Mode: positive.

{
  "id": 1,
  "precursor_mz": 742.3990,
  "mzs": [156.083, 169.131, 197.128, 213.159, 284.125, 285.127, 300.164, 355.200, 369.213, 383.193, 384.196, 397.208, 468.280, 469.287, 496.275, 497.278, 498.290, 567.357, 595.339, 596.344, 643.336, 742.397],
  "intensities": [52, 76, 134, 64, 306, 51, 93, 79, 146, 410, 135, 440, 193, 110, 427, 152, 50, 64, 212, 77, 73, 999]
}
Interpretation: Tentatively CCC(C)C(NC(=O)C(CCC(=O)O)NC(=O)CNC(=O)C1CCCN1C(=O)C(N)C(C)C)C(=O)NC(C(=O)NC(CCC(=O)O)C(=O)O)C(C)C or a related isomer (C33H55N7O12, [M+H]+). tR 3.5 min.
Chance of each structure for C33H55N7O12 [M+H]+: CCC(C)C(NC(=O)C(CCC(=O)O)NC(=O)CNC(=O)C1CCCN1C(=O)C(N)C(C)C)C(=O)NC(C(=O)NC(CCC(=O)O)C(=O)O)C(C)C (0.61); CC(C)CC(NC(=O)C(CCC(=O)O)NC(=O)CNC(=O)C1CCCN1C(=O)C(N)C(C)C)C(=O)NC(C(=O)NC(CCC(=O)O)C(=O)O)C(C)C (in silico) (0.03); none of these (0.36)
Peak formulas, by exact mass: 197.128 C10H17N2O2+; 213.159 C11H21N2O2+; 643.336 C28H47N6O11+; 742.397 C33H56N7O12+ (precursor)

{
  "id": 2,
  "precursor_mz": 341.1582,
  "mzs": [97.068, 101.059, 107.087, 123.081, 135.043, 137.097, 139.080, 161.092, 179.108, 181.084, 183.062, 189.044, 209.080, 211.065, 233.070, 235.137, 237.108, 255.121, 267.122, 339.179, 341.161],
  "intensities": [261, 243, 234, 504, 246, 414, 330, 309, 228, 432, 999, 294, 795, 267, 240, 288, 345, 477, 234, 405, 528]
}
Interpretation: Tentative composition C15H26NaO7+. This spectrum alone may not be enough to confirm it. tR 4.0 min.
Peak formulas, by exact mass: 101.059 C5H9O2+; 107.087 C8H11+; 123.081 C8H11O+; 137.097 C9H13O+; 179.108 C11H15O2+; 181.084 C8H14NaO3+; 183.062 C7H12NaO4+; 237.108 C11H18NaO4+; 341.161 C15H26NaO7+ (precursor)

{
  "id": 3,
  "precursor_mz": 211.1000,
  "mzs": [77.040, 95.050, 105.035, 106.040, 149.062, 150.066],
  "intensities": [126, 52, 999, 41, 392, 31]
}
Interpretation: Tentative formulas, best first: C8H19O4S+ (85% of fragment height). tR 4.2 min.

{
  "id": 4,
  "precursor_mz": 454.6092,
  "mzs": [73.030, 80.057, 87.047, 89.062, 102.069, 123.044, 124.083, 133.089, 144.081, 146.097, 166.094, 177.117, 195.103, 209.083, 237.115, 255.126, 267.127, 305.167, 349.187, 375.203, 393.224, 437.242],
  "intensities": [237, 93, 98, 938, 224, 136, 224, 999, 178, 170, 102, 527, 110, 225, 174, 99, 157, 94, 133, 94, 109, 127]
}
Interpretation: Fragments with one fitting formula: 73.030 C3H5O2+. tR 4.7 min.

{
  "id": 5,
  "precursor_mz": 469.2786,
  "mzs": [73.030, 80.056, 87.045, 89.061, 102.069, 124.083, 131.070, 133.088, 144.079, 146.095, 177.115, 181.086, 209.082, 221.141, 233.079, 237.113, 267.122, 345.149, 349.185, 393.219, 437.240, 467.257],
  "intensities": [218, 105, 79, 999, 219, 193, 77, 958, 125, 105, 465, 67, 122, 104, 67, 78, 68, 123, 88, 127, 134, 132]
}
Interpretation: Fragments with one fitting formula: 89.061 C4H9O2+, 87.045 C4H7O2+. tR 4.7 min.

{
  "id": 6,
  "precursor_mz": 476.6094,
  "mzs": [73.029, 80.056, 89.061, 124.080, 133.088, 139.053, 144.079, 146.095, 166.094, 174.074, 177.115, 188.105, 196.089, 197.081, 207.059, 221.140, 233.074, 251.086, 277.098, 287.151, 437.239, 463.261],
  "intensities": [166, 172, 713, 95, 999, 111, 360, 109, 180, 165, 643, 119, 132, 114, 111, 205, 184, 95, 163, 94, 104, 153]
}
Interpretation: Fragments with one fitting formula: 89.061 C4H9O2+, 73.029 C3H5O2+. tR 4.8 min.

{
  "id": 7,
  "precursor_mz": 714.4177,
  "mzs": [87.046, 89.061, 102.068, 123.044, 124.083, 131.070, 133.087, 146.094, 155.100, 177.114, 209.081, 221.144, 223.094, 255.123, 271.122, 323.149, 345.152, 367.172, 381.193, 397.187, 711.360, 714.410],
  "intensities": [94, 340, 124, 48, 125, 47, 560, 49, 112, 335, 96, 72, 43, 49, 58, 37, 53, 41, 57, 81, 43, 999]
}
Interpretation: Fragments with one fitting formula: 89.061 C4H9O2+, 87.046 C4H7O2+. tR 4.8 min.

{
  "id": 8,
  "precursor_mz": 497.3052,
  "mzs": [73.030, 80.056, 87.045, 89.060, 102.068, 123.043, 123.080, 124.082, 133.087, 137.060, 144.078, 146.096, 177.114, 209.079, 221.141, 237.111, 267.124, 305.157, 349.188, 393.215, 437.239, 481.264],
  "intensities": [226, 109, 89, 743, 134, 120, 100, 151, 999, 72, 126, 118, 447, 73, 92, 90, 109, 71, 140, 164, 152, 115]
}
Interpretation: Fragments with one fitting formula: 89.060 C4H9O2+, 87.045 C4H7O2+, 73.030 C3H5O2+. tR 4.8 min.

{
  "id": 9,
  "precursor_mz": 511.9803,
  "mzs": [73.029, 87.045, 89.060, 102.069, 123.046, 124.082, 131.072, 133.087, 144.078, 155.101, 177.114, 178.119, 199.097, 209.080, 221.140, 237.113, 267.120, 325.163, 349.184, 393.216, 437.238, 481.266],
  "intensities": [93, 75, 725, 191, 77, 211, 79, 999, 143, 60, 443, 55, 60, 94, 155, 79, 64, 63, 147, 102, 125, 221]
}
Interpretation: Fragments with one fitting formula: 89.060 C4H9O2+, 87.045 C4H7O2+, 73.029 C3H5O2+. tR 4.8 min.

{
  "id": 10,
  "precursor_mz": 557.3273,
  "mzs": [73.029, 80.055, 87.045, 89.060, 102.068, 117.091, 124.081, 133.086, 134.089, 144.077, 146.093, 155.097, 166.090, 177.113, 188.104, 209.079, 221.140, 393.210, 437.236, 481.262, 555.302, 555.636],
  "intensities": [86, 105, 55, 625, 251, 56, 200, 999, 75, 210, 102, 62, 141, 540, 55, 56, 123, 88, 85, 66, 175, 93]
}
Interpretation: Fragments with one fitting formula: 89.060 C4H9O2+, 87.045 C4H7O2+, 73.029 C3H5O2+. tR 4.9 min.

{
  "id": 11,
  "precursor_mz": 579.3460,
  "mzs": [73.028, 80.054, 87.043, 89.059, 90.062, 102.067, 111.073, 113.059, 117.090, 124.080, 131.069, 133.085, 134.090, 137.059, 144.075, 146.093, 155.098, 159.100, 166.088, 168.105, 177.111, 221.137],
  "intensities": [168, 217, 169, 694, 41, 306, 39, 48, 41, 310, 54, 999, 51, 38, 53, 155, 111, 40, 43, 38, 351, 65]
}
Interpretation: Fragments with one fitting formula: 144.075 C5H10N3O2+, 89.059 C4H9O2+, 87.043 C4H7O2+, 73.028 C3H5O2+. tR 4.9 min.

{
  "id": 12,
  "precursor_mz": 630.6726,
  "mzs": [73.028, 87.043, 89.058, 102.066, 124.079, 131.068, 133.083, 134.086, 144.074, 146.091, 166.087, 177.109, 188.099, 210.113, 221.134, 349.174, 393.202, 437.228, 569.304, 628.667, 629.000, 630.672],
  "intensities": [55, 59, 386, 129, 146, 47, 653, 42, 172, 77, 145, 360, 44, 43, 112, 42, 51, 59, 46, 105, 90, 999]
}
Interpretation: Fragments with one fitting formula: 146.091 C5H12N3O2+, 89.058 C4H9O2+, 87.043 C4H7O2+, 73.028 C3H5O2+. tR 5.0 min.

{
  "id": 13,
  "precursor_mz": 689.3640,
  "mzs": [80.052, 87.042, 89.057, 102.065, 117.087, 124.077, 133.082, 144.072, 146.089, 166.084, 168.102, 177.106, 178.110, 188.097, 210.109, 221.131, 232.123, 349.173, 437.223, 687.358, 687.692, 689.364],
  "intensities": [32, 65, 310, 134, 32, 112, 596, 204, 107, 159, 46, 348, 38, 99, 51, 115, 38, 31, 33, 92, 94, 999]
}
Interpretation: Fragments with one fitting formula: 124.077 C7H10NO+, 102.065 C3H8N3O+. tR 5.1 min.

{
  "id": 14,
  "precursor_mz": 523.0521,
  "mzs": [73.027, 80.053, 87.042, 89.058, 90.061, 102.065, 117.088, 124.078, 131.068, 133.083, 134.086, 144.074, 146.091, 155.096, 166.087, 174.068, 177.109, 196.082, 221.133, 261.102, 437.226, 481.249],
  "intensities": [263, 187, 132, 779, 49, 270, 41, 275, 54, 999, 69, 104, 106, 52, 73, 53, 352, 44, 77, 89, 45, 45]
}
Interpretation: Fragments with one fitting formula: 89.058 C4H9O2+, 87.042 C4H7O2+, 73.027 C3H5O2+. tR 5.1 min.

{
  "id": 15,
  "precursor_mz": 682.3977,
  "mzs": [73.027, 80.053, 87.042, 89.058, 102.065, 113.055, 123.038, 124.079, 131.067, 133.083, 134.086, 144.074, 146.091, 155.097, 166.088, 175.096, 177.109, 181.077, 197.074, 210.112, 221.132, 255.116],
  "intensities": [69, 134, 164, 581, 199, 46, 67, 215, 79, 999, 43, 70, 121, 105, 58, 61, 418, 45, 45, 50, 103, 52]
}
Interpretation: Fragments with one fitting formula: 146.091 C5H12N3O2+, 89.058 C4H9O2+, 87.042 C4H7O2+. tR 5.1 min.

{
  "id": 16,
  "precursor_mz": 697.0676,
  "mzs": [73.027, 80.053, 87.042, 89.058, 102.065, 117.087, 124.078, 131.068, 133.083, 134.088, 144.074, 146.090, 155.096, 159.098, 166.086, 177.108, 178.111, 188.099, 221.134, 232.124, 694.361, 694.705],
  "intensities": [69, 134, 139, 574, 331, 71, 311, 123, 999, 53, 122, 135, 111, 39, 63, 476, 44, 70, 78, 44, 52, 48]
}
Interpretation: Fragments with one fitting formula: 89.058 C4H9O2+, 73.027 C3H5O2+. tR 5.1 min.

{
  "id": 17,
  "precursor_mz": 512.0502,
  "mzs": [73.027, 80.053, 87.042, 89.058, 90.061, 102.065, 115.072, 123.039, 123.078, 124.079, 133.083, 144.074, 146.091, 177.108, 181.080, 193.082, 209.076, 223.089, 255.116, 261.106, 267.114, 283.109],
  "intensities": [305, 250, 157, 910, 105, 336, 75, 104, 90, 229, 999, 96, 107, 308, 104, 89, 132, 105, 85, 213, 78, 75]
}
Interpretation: Fragments with one fitting formula: 102.065 C3H8N3O+, 89.058 C4H9O2+, 87.042 C4H7O2+, 73.027 C3H5O2+. tR 5.1 min.

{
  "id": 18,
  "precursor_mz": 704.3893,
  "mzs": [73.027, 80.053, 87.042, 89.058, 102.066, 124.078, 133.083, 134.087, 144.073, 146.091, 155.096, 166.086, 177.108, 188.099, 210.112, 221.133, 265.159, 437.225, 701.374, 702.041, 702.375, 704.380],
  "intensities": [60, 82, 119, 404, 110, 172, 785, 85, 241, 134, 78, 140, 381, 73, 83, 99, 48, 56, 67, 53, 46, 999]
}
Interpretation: Fragments with one fitting formula: 89.058 C4H9O2+, 73.027 C3H5O2+. tR 5.1 min.

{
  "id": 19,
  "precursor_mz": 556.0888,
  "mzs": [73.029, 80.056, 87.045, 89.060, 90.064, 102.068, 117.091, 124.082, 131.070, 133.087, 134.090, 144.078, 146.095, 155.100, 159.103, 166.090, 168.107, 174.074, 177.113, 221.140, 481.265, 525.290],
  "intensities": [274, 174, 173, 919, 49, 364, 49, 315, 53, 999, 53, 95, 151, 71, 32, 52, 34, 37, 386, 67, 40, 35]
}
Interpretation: Fragments with one fitting formula: 89.060 C4H9O2+, 87.045 C4H7O2+, 73.029 C3H5O2+. tR 5.1 min.

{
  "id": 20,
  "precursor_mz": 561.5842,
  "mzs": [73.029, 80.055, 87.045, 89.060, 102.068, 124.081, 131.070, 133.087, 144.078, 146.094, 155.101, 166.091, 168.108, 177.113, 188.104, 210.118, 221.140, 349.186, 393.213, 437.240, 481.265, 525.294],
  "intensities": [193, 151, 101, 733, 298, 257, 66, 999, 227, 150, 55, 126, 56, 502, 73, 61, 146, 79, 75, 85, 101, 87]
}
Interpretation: Fragments with one fitting formula: 89.060 C4H9O2+, 87.045 C4H7O2+, 73.029 C3H5O2+. tR 5.1 min.

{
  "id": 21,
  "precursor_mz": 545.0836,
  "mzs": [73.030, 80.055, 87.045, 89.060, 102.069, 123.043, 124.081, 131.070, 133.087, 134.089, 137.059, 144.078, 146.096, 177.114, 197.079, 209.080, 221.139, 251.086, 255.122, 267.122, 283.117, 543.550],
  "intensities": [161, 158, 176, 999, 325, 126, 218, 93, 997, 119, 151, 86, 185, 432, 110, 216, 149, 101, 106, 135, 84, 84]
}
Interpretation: Fragments with one fitting formula: 89.060 C4H9O2+, 87.045 C4H7O2+, 73.030 C3H5O2+. tR 5.2 min.

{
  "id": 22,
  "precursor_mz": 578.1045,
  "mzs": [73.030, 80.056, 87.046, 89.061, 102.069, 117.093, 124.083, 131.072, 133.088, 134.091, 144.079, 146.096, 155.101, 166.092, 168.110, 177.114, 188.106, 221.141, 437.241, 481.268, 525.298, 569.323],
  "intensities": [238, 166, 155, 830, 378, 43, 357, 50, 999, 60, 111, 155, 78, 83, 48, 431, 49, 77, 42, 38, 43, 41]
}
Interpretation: Fragments with one fitting formula: 89.061 C4H9O2+, 87.046 C4H7O2+, 73.030 C3H5O2+. tR 5.2 min.

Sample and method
Organism: Homo sapiens
Instrument: maXis
Preparation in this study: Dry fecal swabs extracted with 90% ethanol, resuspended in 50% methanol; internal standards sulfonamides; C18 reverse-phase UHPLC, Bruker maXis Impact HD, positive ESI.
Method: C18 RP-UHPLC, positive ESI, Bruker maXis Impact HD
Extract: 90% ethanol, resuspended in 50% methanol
Material: feces (swab extract)
Data set: feeding study
